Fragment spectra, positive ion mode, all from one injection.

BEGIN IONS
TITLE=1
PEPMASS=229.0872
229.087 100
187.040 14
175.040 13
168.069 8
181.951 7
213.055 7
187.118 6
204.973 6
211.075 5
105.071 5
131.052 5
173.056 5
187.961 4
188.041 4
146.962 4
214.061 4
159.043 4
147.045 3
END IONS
Likely formula C14H12O3 ([M+H]+, ion C14H13O3+). Eluted at 7.4 min.

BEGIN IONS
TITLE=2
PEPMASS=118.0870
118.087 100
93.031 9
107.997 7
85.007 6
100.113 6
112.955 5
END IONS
Ion formula probably C5H12NO2+. This scan alone may not settle the call. Eluted at 8.5 min.

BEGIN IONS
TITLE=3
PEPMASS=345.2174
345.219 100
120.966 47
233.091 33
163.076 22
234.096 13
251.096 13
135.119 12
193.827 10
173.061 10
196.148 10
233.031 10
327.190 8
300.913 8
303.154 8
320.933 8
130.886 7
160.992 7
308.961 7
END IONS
Ion formula probably C16H35NaO4P+. Eluted at 7.8 min.

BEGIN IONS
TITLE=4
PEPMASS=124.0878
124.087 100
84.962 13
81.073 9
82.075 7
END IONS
Ion formula probably C6H10N3+. This scan alone may not settle the call. Eluted at 8.7 min.

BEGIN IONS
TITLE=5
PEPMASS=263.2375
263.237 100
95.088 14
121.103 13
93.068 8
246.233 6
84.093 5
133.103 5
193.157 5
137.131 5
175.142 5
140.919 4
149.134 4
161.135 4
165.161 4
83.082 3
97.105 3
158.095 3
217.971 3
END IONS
Likely formula C18H30O ([M+H]+, ion C18H31O+). Eluted at 8.8 min.

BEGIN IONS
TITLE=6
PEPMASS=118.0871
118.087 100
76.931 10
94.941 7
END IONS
Ion formula probably C5H12NO2+. Eluted at 8.6 min.

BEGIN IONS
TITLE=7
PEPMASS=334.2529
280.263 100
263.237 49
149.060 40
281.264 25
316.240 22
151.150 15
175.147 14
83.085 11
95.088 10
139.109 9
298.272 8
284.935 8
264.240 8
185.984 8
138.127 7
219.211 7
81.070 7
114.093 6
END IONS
Fragments with one fitting formula: 151.150 C11H19+, 83.085 C6H11+. Eluted at 7.6 min.

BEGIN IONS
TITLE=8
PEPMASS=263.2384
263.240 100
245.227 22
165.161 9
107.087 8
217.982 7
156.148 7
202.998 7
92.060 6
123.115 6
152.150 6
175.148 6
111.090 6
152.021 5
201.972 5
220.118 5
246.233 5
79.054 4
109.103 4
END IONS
Ion formula C18H31O+; adduct and structure open. This scan alone may not settle the call. Eluted at 8.7 min.

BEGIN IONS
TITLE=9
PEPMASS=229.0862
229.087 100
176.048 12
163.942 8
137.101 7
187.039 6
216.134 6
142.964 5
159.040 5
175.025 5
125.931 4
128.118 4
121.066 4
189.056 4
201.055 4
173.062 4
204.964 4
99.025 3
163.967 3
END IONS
Ion formula probably C14H13O3+. Eluted at 8.1 min.

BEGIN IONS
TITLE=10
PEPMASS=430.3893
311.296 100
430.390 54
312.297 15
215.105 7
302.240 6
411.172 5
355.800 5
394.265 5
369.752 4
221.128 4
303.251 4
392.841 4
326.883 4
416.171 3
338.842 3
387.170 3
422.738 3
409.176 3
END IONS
Ion formula probably C25H52NO4+. Eluted at 8.6 min.
Fragment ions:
311.296: C20H39O2+
430.390: C25H52NO4+ precursor

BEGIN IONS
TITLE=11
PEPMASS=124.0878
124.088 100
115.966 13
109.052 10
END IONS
Ion formula probably C6H10N3+. This scan alone may not settle the call. Eluted at 8.1 min.

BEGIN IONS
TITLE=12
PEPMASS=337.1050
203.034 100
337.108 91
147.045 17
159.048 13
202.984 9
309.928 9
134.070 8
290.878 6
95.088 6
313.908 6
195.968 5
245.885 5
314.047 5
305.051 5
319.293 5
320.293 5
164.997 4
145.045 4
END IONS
Ion formula probably C18H18NaO5+. This scan alone may not settle the call. Eluted at 8.7 min.
Fragment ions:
147.045: C9H7O2+
337.108: C18H18NaO5+ precursor

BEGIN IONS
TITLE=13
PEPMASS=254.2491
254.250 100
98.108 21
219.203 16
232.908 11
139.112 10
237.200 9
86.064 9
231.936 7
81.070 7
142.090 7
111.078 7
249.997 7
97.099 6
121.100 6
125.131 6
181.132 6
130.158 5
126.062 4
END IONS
Ion formula C16H32NO+; adduct and structure open. This scan alone may not settle the call. Eluted at 8.3 min.

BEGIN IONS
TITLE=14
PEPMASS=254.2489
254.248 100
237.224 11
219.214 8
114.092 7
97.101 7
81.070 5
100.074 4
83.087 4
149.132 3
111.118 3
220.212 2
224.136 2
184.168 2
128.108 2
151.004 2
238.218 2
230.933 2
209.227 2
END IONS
Probably FA 16:1 amide, C16H31NO, as [M+H]+. Eluted at 8.3 min.
Fragment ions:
81.070: C6H9+
83.087: C6H11+
97.101: C7H13+
111.118: C8H15+
114.092: C6H12NO+
128.108: C7H14NO+
209.227: C15H29+ (CH3NO lost)
237.224: C16H29O+ (NH3 lost)
238.218: C15H28NO+ (CH4 lost)
254.248: C16H32NO+ precursor

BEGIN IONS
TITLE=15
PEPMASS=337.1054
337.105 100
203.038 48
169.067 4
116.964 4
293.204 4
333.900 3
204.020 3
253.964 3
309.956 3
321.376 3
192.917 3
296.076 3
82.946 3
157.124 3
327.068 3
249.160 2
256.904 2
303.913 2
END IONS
Ion formula probably C18H18NaO5+. This scan alone may not settle the call. Eluted at 8.7 min.

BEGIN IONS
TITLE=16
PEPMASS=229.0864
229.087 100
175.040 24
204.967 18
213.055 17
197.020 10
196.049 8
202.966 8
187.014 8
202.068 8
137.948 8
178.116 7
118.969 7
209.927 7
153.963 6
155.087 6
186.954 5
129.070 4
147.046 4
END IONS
Ion formula probably C14H13O3+. Eluted at 8.0 min.

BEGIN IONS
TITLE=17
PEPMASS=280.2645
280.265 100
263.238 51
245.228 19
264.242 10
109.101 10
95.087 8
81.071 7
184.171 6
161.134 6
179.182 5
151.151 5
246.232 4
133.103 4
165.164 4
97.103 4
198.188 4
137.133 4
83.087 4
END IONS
Tentatively the lipid FA 18:2 amide (C18H33NO, [M+H]+). Eluted at 8.7 min.
Fragment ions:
81.071: C6H9+
83.087: C6H11+
95.087: C7H11+
109.101: C8H13+
133.103: C10H13+
137.133: C10H17+
165.164: C12H21+
179.182: C13H23+
184.171: C11H22NO+ (C7H12 lost)
198.188: C12H24NO+ (C6H10 lost)
245.228: C18H29+ (H2O + NH3 lost)
263.238: C18H31O+ (NH3 lost)
280.265: C18H34NO+ precursor

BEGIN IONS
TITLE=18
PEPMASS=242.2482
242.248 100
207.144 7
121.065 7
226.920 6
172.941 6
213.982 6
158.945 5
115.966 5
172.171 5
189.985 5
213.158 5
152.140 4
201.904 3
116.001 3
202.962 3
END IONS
Ion formula probably C15H32NO+. This scan alone may not settle the call. Eluted at 8.6 min.

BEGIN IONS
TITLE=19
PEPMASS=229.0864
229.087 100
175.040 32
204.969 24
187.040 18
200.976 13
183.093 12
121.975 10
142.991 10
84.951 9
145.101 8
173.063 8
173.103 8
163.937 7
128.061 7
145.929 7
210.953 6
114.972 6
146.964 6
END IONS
Likely formula C14H12O3 ([M+H]+, ion C14H13O3+). Eluted at 8.6 min.

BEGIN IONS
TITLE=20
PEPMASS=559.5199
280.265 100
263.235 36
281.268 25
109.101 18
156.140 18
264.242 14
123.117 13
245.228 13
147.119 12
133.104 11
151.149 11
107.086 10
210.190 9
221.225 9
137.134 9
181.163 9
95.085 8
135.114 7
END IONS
Tentatively the lipid FA 18:2 amide (C18H33NO, [2M+H]+). Another ion of the same compound would help confirm this. Eluted at 8.8 min.
Fragment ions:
95.085: C7H11+
107.086: C8H11+
109.101: C8H13+
123.117: C9H15+
135.114: C5H15N2O2+
137.134: C10H17+
151.149: C11H19+
156.140: C9H18NO+
245.228: C18H29+
280.265: C18H34NO+

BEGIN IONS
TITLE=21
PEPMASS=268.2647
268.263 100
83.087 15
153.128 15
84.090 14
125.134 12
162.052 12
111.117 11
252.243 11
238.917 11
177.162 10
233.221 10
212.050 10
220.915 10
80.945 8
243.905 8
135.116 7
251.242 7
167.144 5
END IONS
Ion formula probably C17H34NO+. This scan alone may not settle the call. Eluted at 8.9 min.

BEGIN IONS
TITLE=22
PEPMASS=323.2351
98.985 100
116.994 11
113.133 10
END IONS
[M+H]+ of C16H35O4P; best candidate, uncertain: Bis(2-ethylhexyl) phosphate, CCCCC(CC)COP(=O)(O)OCC(CC)CCCC. Eluted at 7.8 min.
Fragment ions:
98.985: H4O4P+
113.133: C8H17+
Chance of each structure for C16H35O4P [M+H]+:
Bis(2-ethylhexyl) phosphate, CCCCC(CC)COP(=O)(O)OCC(CC)CCCC, p=0.62
not listed, p=0.38

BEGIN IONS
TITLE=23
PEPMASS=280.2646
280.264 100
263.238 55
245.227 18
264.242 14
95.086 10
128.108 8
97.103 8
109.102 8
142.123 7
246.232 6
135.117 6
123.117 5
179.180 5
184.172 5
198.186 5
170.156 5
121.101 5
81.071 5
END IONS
Tentatively the lipid FA 18:2 amide (C18H33NO, [M+H]+). Eluted at 8.6 min.
Fragment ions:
81.071: C6H9+
95.086: C7H11+
97.103: C7H13+
109.102: C8H13+
121.101: C9H13+
123.117: C9H15+
128.108: C7H14NO+
135.117: C10H15+
142.123: C8H16NO+
170.156: C10H20NO+
179.180: C13H23+
184.172: C11H22NO+ (C7H12 lost)
198.186: C12H24NO+ (C6H10 lost)
245.227: C18H29+ (H2O + NH3 lost)
263.238: C18H31O+ (NH3 lost)
280.264: C18H34NO+ precursor

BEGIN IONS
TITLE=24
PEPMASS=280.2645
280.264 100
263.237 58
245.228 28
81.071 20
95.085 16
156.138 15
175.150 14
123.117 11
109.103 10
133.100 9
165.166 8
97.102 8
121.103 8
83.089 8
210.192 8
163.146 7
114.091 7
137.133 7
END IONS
Probably FA 18:2 amide, C18H33NO, as [M+H]+. Eluted at 8.7 min.
Fragment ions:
81.071: C6H9+
95.085: C7H11+
97.102: C7H13+
109.103: C8H13+
114.091: C6H12NO+
123.117: C9H15+
137.133: C10H17+
156.138: C9H18NO+
165.166: C12H21+
245.228: C18H29+ (H2O + NH3 lost)
263.237: C18H31O+ (NH3 lost)
280.264: C18H34NO+ precursor

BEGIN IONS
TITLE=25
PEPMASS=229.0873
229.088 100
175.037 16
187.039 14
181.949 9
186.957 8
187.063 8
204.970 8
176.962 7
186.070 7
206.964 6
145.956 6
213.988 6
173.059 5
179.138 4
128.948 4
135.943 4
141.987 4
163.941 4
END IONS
Ion formula C14H13O3+; adduct and structure open. This scan alone may not settle the call. Eluted at 8.0 min.

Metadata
Source: Citrus sinensis
Mass spectrometer: maXis 4G
Preparation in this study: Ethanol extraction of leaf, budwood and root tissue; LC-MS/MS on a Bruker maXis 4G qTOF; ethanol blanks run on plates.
Material: Leaf
Genotype: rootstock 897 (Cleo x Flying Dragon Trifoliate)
Health: Sick
Setting: orchard grove
Extract: ethanol
Strain: Ruby Red scion
Disease rating: 4
Project: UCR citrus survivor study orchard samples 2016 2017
